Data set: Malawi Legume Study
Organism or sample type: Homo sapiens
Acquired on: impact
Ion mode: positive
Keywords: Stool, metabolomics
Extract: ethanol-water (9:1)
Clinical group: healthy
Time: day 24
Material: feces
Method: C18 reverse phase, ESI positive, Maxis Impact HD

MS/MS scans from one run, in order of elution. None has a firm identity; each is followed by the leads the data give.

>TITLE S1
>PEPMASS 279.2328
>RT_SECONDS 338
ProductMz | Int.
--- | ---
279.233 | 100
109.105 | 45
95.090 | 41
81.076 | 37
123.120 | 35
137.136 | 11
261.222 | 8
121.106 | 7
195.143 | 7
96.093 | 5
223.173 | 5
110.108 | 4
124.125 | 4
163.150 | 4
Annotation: The ion is C18H31O2+. A better scan would help confirm this. Much of the strong signal is not assigned to this ion.

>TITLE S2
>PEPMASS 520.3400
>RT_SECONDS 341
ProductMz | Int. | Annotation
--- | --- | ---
184.076 | 100 | C12H10NO+
520.340 | 49 | precursor
185.079 | 6 | 
125.006 | 3 | 
186.077 | 3 | 
86.104 | 2 | 
Annotation: Likely formula C26H50NO7P ([M+H]+, ion C26H51NO7P+). Likely class: Glycerophospholipids. A better scan would help confirm this. Estimated probability 0.91.

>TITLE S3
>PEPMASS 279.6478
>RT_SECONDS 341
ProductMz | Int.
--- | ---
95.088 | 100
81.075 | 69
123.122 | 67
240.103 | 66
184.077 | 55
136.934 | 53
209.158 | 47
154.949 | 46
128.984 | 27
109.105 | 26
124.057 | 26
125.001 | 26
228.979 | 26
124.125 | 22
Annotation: Unassigned.
